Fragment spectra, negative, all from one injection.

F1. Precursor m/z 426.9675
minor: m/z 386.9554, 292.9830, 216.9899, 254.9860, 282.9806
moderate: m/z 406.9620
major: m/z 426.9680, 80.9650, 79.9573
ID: Reads as inorganic or metal-containing ion. Confidence 0.80.

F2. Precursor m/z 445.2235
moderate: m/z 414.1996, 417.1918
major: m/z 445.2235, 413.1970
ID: Ion formula probably C25H33O7-. Confidence 0.56.
Peak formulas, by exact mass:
445.2235 precursor
417.1918 C23H29O7- loss of C2H4
413.1970 C24H29O6- loss of CH4O

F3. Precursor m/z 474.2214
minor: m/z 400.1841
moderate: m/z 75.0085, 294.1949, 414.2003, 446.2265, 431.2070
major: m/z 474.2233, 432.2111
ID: Ion formula C26H33O8-; adduct and structure open. What was isolated is the M+1 isotope of that ion.

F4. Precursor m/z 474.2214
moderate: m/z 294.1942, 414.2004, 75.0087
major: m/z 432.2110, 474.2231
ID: Ion formula C26H33O8-; adduct and structure open. What was isolated is the M+1 isotope of that ion.

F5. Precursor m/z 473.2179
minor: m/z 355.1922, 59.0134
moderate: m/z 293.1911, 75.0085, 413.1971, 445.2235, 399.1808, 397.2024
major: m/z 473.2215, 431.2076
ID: Precursor loses C2H2O to 431.2076, C2H4O2 to 413.1971. Tentative formulas, best first: C26H33O8- 0.89. Assuming C26H33O8-: main product ions: 445.2235 C25H33O7-, 431.2076 C24H31O7-, 413.1971 C24H29O6-, 399.1808 C23H27O6-, 397.2024 C24H29O5-, 355.1922 C22H27O4-, 293.1911 C21H25O-, 75.0085 C2H3O3-, 59.0134 C2H3O2-.

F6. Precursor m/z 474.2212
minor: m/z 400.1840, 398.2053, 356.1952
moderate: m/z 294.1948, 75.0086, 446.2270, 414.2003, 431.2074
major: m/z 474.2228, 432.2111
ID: Ion formula C26H33O8-; adduct and structure open. What was isolated is the M+1 isotope of that ion.

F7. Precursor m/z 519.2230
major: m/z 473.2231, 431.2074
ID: Ion formula probably C27H35O10-.

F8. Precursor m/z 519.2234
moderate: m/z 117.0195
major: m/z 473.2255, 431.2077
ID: Ion formula C27H35O10-; adduct and structure open.

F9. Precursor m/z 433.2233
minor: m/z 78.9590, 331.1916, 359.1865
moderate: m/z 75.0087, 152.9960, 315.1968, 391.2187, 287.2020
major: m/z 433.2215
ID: Ion formula probably C24H33O7-. Confidence 0.81.
Peak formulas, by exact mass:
433.2215 precursor
359.1865 C21H27O5- loss of C3H6O2
331.1916 C20H27O4-
315.1968 C20H27O3-
287.2020 C19H27O2-
75.0087 C2H3O3-

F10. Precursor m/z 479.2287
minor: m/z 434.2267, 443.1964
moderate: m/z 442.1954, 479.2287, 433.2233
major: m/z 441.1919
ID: Ion formula C25H35O9-; adduct and structure open. This scan alone may not settle the call.

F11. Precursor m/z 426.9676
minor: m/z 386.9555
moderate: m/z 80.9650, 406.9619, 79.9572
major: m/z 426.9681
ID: Reads as inorganic or metal-containing ion. Confidence 0.80.

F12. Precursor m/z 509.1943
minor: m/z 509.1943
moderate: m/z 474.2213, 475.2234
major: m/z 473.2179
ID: Ion formula probably C26H34ClO8-. Confidence 0.57.
Peak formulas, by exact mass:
509.1943 precursor
473.2179 C26H33O8- loss of HCl

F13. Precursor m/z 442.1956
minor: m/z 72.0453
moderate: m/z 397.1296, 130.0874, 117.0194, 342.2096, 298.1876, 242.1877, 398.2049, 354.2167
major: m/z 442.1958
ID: Ion formula C25H29O7-; adduct and structure open. What was isolated is the M+1 isotope of that ion.

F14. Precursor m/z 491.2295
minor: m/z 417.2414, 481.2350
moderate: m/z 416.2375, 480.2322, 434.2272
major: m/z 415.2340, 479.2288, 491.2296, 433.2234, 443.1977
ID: Tentative formulas, best first: C27H31N4O5- 0.19.

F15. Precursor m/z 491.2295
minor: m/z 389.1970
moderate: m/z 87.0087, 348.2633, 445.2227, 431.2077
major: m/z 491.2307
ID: Ion formula probably C26H35O9-. Confidence 0.57.
Peak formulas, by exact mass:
491.2307 precursor
445.2227 C25H33O7- loss of CH2O2
431.2077 C24H31O7- loss of C2H4O2
389.1970 C22H29O6-
87.0087 C3H3O3-

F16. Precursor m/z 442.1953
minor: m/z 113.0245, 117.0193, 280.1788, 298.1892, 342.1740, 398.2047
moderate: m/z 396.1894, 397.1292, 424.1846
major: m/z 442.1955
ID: Ion formula C25H29O7-; adduct and structure open. What was isolated is the M+1 isotope of that ion.

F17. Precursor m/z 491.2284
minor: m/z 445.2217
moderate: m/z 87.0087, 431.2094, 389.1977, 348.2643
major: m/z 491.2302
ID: Ion formula probably C26H35O9-. Confidence 0.57.
Peak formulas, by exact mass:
491.2302 precursor
389.1977 C22H29O6-
87.0087 C3H3O3-

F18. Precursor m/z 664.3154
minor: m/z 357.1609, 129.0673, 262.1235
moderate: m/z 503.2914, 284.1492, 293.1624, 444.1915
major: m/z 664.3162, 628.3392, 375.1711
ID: Precursor loses HCl to 628.3392. Small ions: 129.0673 C5H9N2O2-.

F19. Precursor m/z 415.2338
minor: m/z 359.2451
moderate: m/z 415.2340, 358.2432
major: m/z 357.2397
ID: Ion formula C21H35O8-; adduct and structure open. This scan alone may not settle the call. Much of the strong signal is not assigned to this ion.

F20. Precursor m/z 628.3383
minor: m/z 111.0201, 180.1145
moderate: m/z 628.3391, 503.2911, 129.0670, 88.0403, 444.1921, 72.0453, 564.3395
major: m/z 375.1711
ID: Small ions: 129.0670 C5H9N2O2-, 88.0403 C3H6NO2-, 72.0453 C3H6NO-. Tentative formulas, best first: C29H50N5O8S- 0.45.

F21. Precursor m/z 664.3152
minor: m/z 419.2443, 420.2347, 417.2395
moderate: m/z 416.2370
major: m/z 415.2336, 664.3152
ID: Unknown.

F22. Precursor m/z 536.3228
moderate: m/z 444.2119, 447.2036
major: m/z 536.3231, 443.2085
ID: Ion formula C29H46NO8-; adduct and structure open. This scan alone may not settle the call.

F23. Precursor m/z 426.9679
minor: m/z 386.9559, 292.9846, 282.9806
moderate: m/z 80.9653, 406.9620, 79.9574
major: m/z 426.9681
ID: Reads as inorganic or metal-containing ion. Confidence 0.80.

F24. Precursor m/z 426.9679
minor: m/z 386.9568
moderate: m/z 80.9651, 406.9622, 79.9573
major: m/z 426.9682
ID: Reads as inorganic or metal-containing ion. Confidence 0.80.

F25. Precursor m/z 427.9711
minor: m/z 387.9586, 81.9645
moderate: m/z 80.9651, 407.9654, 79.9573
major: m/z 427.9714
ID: Reads as inorganic or metal-containing ion. Confidence 0.80.

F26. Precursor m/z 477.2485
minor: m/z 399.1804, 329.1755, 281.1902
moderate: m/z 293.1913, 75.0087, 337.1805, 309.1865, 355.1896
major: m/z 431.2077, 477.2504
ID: Precursor loses C2H6O to 431.2077. Small ions: 75.0087 C2H3O3-.

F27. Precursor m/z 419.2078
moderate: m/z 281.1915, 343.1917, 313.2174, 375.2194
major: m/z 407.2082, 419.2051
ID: Ion C23H31O7-, likely [M-H]- of C23H32O7; structure open. Confidence 0.89.
Peak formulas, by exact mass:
419.2051 precursor
343.1917 C21H27O4- loss of C2H4O3
313.2174 C21H29O2-
281.1915 C20H25O-

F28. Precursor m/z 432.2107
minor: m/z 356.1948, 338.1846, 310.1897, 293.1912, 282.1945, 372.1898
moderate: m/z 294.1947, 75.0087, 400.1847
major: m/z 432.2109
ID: Ion formula C24H31O7-; adduct and structure open. What was isolated is the M+1 isotope of that ion.

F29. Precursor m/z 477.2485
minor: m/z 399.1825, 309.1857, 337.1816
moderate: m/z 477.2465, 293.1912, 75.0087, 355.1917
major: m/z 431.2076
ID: Precursor loses C2H6O to 431.2076. Tentative formulas, best first: C26H37O8- 0.60. If right, neutral C26H38O8, [M-H]-. Assuming C26H37O8-: fragment formulas: 431.2076 C24H31O7-, 355.1917 C22H27O4-, 293.1912 C21H25O-, 75.0087 C2H3O3-.

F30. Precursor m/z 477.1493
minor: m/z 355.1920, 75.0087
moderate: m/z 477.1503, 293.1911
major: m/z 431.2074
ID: Ion formula probably C25H28ClO7-. What was isolated is the M+2 isotope of that ion.

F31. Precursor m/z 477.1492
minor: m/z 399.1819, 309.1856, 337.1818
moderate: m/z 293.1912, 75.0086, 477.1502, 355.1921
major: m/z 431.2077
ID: Ion formula probably C25H28ClO7-. What was isolated is the M+2 isotope of that ion.

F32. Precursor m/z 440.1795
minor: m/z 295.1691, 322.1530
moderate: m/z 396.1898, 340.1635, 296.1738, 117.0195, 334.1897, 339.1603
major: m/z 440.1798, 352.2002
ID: Ion formula C25H27O7-; adduct and structure open. What was isolated is the M+1 isotope of that ion.

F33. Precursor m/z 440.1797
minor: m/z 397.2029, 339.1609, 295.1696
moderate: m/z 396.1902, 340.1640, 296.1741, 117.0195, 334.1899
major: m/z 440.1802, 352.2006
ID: Ion formula C25H27O7-; adduct and structure open. What was isolated is the M+1 isotope of that ion.

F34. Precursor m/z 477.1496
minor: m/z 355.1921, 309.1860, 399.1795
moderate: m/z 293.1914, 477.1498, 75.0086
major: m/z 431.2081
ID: Ion formula C25H28ClO7-; adduct and structure open. What was isolated is the M+2 isotope of that ion.
